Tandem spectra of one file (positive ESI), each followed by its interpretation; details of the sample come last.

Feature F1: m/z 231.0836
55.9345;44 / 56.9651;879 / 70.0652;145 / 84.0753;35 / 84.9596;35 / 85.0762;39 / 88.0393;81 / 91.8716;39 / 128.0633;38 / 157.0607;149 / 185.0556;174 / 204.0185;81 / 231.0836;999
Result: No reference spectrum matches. No confident formula. Low-mass fragments fit 157.0607 C6H9N2O3+, 88.0393 C3H6NO2+, 70.0652 C4H8N+. Commonly read as 70.0652 (proline immonium), though other structures fit. Elutes at 1.7 min.

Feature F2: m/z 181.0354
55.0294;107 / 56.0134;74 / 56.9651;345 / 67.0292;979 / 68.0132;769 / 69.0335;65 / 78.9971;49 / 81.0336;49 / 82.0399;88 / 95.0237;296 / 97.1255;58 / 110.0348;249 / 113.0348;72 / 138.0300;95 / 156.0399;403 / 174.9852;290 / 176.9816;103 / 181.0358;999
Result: Ion C6H5N4O3+, likely [M+H]+ of C6H4N4O3; structure open. Elutes at 1.7 min.
Peaks: 181.0358 C6H5N4O3+ precursor; 138.0300 C5H4N3O2+ (HNCO lost); 113.0348 C4H5N2O2+ (C2N2O lost); 110.0348 C4H4N3O+ (C2HNO2 lost); 95.0237 C4H3N2O+ (C2H2N2O2 lost); 82.0399 C3H4N3+ (C3HNO3 lost); 68.0132 C3H2NO+ (C3H3N3O2 lost); 67.0292 C3H3N2+ (C3H2N2O3 lost); 56.0134 C2H2NO+ (C4H3N3O2 lost); 55.0294 C2H3N2+ (C4H2N2O3 lost)
Structure candidates for C6H4N4O3 [M+H]+, most likely first: 24% Violapterin, Oc1cnc2c(O)nc(O)nc2n1; 6% O=c1cnc2[nH]c(=O)[nH]c(=O)c2[nH]1; 3% 3-methylpurine-2,6,8-trione, Cn1c(=O)[nH]c(=O)c2c1=NC(=O)N=2; 67% something else

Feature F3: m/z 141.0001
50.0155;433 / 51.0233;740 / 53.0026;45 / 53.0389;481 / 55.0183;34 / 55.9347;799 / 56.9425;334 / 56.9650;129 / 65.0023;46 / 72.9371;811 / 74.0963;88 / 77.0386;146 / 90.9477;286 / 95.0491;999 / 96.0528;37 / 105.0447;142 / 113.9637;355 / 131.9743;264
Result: Composition C6H5O2S+; not identified further. Much of the strong signal is not assigned to this ion. Elutes at 1.7 min.

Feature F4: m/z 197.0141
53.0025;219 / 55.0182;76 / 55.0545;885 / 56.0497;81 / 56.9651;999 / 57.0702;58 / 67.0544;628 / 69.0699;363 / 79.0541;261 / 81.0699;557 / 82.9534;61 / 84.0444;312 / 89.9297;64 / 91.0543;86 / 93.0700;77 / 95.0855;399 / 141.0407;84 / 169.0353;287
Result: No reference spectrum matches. No confident formula. Elutes at 1.7 min.

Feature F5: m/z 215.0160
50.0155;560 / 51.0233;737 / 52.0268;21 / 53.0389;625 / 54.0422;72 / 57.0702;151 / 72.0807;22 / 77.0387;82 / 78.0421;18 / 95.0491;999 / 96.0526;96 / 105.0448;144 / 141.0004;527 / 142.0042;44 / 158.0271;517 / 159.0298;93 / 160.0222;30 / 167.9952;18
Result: Ion formula probably C6H8NaO7+. Another ion of the same compound would help confirm this. Elutes at 1.7 min.
Peaks: 53.0389 C4H5+ (C2H3NaO7 lost); 51.0233 C4H3+ (C2H5NaO7 lost); 50.0155 C4H2+•

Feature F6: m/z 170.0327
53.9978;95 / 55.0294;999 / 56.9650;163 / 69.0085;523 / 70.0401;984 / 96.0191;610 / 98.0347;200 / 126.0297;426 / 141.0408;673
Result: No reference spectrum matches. No confident formula. Low-mass fragments fit 96.0191 C3H2N3O+, 70.0401 C2H4N3+, 69.0085 C2HN2O+, 55.0294 C2H3N2+. Elutes at 1.7 min.

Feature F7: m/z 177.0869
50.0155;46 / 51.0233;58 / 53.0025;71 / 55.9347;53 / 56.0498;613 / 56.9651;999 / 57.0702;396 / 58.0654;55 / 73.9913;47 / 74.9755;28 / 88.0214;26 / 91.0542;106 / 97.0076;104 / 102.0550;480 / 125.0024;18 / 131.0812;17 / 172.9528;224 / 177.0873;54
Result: Ion formula probably C6H13N2O4+. Class: Carboxylic acids and derivatives. Elutes at 1.7 min.
Peaks: 177.0873 C6H13N2O4+ precursor; 102.0550 C4H8NO2+ (C2H5NO2 lost); 58.0654 C3H8N+ (C3H5NO4 lost); 57.0702 C4H9+ (C2H4N2O4 lost); 56.0498 C3H6N+ (C3H7NO4 lost); 53.0025 C3HO+ (C3H12N2O3 lost); 51.0233 C4H3+ (C2H10N2O4 lost)

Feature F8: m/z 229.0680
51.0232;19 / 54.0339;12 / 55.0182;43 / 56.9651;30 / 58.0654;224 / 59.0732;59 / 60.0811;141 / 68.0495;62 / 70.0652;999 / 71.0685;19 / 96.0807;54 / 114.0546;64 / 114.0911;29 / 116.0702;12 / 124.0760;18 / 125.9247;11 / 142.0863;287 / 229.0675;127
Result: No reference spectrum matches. No confident formula. Low-mass fragments fit 70.0652 C4H8N+, 68.0495 C4H6N+, 58.0654 C3H8N+. Commonly read as 70.0652 (proline immonium), though other structures fit. Elutes at 1.7 min.

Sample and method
Species: Homo sapiens
Instrument: Q Exactive
Material: plasma
Clinical group: first episode psychosis
Title: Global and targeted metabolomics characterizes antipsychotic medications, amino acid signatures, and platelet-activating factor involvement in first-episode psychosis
